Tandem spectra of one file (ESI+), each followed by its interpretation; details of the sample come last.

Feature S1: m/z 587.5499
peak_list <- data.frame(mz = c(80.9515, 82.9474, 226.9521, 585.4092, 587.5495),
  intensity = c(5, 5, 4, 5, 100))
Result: Reads as inorganic or metal-containing ion. This scan alone may not settle the call. Estimated probability 0.78. Observed at 683 s.

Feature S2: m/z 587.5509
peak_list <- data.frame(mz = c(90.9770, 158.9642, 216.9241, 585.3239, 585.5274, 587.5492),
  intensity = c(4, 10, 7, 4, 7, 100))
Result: Reads as inorganic or metal-containing ion. This scan alone may not settle the call. Estimated probability 0.78. Observed at 713 s.

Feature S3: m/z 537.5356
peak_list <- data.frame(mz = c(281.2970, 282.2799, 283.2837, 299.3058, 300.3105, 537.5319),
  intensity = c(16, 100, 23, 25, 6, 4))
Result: Tentatively N-[2-(hexadecanoylamino)ethyl]hexadecanamide, CCCCCCCCCCCCCCCC(=O)NCCNC(=O)CCCCCCCCCCCCCCC or a related isomer (C34H68N2O2, [M+H]+). Likely class: Fatty Acyls. Estimated probability 0.68. Observed at 690 s.
Structure candidates for C34H68N2O2 [M+H]+, most likely first: N-[2-(hexadecanoylamino)ethyl]hexadecanamide, CCCCCCCCCCCCCCCC(=O)NCCNC(=O)CCCCCCCCCCCCCCC, p=0.68; not listed, p=0.32
Annotated peaks: m/z 281.2970 C18H37N2+; m/z 282.2799 C18H36NO+; m/z 299.3058 C18H39N2O+; m/z 537.5319 precursor

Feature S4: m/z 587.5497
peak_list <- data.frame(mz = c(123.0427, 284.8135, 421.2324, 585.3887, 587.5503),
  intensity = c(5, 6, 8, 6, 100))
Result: Reads as inorganic or metal-containing ion. This scan alone may not settle the call. Estimated probability 0.77. Observed at 677 s.

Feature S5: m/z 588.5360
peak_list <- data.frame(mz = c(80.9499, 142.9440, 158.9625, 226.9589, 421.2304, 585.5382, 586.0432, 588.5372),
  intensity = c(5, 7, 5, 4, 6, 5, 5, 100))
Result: Ion formula C36H71NNaO3+; adduct and structure open. This ion alone may not settle the call. Observed at 700 s.

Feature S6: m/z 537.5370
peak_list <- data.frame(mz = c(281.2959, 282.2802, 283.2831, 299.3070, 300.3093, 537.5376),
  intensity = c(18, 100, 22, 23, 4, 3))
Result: Tentatively N-[2-(hexadecanoylamino)ethyl]hexadecanamide, CCCCCCCCCCCCCCCC(=O)NCCNC(=O)CCCCCCCCCCCCCCC or a related isomer (C34H68N2O2, [M+H]+). Likely class: Fatty Acyls. Estimated probability 0.68. Observed at 693 s.
Structure candidates for C34H68N2O2 [M+H]+, most likely first: N-[2-(hexadecanoylamino)ethyl]hexadecanamide, CCCCCCCCCCCCCCCC(=O)NCCNC(=O)CCCCCCCCCCCCCCC, p=0.68; not listed, p=0.32
Annotated peaks: m/z 281.2959 C18H37N2+; m/z 282.2802 C18H36NO+; m/z 299.3070 C18H39N2O+; m/z 537.5376 precursor

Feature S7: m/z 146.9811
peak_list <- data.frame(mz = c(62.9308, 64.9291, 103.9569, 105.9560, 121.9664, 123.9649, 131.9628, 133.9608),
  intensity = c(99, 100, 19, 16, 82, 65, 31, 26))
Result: Reads as inorganic or metal-containing ion. Estimated probability 0.80. Observed at 726 s.

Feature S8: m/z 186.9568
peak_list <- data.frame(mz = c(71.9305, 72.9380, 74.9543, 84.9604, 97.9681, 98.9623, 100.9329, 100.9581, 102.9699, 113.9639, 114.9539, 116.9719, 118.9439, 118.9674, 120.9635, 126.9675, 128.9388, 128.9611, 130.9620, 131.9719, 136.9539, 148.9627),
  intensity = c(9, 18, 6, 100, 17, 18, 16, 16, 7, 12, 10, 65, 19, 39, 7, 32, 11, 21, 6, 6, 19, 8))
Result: Reads as inorganic or metal-containing ion. Estimated probability 0.80. Observed at 744 s.

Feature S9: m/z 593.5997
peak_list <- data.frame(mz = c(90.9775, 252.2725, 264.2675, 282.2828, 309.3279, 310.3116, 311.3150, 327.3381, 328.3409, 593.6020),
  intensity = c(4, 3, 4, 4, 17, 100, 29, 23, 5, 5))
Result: Likely CCCCCCCCCCCCCCCCCC(=O)NCCNC(=O)CCCCCCCCCCCCCCCCC or a close isomer (C38H76N2O2, [M+H]+). Likely class: Fatty Acyls. Estimated probability 0.75. Observed at 723 s.
Structure candidates for C38H76N2O2 [M+H]+, most likely first: CCCCCCCCCCCCCCCCCC(=O)NCCNC(=O)CCCCCCCCCCCCCCCCC, p=0.75; not listed, p=0.25
Annotated peaks: m/z 309.3279 C20H41N2+; m/z 310.3116 C20H40NO+; m/z 327.3381 C20H43N2O+; m/z 593.6020 precursor

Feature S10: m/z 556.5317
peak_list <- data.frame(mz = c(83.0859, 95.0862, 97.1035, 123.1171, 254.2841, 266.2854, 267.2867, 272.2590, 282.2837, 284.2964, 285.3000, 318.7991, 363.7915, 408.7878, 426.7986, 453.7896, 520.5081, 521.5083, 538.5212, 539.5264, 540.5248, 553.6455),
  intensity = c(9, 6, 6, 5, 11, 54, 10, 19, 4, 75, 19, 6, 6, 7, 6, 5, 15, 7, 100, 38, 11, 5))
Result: Probably Cer 34:0;O3, C34H69NO4, as [M+H]+. Estimated probability 0.84. Observed at 649 s.
Annotated peaks: m/z 83.0859 C6H11+; m/z 95.0862 C7H11+; m/z 123.1171 C9H15+; m/z 254.2841 C17H36N+; m/z 266.2854 C18H36N+; m/z 272.2590 C16H34NO2+; m/z 284.2964 C18H38NO+; m/z 520.5081 C34H66NO2+ loss of 2 H2O; m/z 538.5212 C34H68NO3+ loss of H2O

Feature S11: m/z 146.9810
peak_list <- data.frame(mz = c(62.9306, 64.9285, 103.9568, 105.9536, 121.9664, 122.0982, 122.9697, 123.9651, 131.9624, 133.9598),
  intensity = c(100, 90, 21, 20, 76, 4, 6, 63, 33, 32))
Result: Reads as inorganic or metal-containing ion. Estimated probability 0.80. Observed at 727 s.

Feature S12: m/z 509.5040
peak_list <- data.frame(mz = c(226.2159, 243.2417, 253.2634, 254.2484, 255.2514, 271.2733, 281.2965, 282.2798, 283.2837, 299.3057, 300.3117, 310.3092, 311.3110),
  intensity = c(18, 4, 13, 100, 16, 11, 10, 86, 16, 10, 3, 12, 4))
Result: Tentatively N-[2-(tetradecanoylamino)ethyl]hexadecanamide, CCCCCCCCCCCCCCCC(=O)NCCNC(=O)CCCCCCCCCCCCC or a related isomer (C32H64N2O2, [M+H]+). Likely class: Fatty Acyls. Estimated probability 0.50. Observed at 642 s.
Structure candidates for C32H64N2O2 [M+H]+, most likely first: N-[2-(tetradecanoylamino)ethyl]hexadecanamide, CCCCCCCCCCCCCCCC(=O)NCCNC(=O)CCCCCCCCCCCCC, p=0.50; not listed, p=0.50
Annotated peaks: m/z 226.2159 C14H28NO+; m/z 253.2634 C16H33N2+; m/z 254.2484 C16H32NO+; m/z 281.2965 C18H37N2+; m/z 282.2798 C18H36NO+; m/z 299.3057 C18H39N2O+

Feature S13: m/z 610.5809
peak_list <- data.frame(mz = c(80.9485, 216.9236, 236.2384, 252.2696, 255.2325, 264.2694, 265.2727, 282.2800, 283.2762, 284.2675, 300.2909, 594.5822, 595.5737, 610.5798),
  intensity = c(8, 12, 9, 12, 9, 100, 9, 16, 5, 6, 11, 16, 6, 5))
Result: C38H76NO4+; most likely C38H75NO4 as [M+H]+. No structure assigned. Estimated probability 0.81. Observed at 723 s.
Annotated peaks: m/z 236.2384 C16H30N+; m/z 252.2696 C17H34N+; m/z 255.2325 C16H31O2+; m/z 264.2694 C18H34N+; m/z 282.2800 C18H36NO+; m/z 300.2909 C18H38NO2+; m/z 610.5798 precursor

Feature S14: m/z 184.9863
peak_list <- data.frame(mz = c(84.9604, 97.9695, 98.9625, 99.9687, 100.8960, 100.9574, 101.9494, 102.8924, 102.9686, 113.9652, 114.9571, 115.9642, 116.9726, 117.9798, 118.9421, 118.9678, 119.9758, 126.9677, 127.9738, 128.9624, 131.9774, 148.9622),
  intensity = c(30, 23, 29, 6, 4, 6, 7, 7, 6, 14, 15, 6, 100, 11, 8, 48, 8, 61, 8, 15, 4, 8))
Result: Reads as inorganic or metal-containing ion. Estimated probability 0.80. Observed at 736 s.

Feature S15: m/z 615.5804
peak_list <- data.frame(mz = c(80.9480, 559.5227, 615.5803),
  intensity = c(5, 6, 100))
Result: Reads as inorganic or metal-containing ion. This scan alone may not settle the call. Estimated probability 0.78. Observed at 718 s.

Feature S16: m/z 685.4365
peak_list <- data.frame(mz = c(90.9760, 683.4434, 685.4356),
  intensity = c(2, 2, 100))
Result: Tentative composition C42H63NaO4P+. This ion alone may not settle the call. Observed at 677 s.

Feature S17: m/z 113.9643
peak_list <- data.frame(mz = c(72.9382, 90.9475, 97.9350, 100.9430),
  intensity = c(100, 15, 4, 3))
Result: Reads as inorganic or metal-containing ion. Estimated probability 0.80. Observed at 741 s.

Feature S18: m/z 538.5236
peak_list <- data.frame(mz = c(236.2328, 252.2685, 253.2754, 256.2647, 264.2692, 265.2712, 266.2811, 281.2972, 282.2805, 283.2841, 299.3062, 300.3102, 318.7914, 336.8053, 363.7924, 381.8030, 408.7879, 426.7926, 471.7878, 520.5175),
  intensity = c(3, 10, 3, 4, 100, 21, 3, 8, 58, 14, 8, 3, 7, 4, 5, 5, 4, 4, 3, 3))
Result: No confident formula. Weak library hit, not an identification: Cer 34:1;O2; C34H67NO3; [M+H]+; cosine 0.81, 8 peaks. Observed at 652 s.

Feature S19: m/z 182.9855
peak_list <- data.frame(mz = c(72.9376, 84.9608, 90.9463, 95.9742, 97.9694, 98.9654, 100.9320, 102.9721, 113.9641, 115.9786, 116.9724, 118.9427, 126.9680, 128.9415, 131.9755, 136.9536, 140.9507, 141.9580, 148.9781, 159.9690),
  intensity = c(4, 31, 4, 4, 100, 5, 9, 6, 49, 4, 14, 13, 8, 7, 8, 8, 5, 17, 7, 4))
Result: Reads as inorganic or metal-containing ion. Estimated probability 0.80. Observed at 746 s.

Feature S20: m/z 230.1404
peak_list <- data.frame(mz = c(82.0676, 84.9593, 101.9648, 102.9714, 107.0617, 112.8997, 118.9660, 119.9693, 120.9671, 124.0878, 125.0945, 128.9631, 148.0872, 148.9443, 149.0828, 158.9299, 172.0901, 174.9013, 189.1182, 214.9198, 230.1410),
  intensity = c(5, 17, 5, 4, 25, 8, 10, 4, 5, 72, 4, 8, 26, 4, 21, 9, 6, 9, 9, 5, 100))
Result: Tentative composition C12H16N5+. This scan alone may not settle the call. Estimated probability 0.88. Observed at 736 s.
Annotated peaks: m/z 107.0617 C6H7N2+ loss of C6H9N3; m/z 124.0878 C6H10N3+ loss of C6H6N2; m/z 148.0872 C8H10N3+ loss of C4H6N2; m/z 149.0828 C7H9N4+ loss of C5H7N; m/z 230.1410 precursor

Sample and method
Organism: Acinonyx jubatus
Acquired on: maXis
Health: healthy
Time: day 20 of diet change
Material: feces
Dataset: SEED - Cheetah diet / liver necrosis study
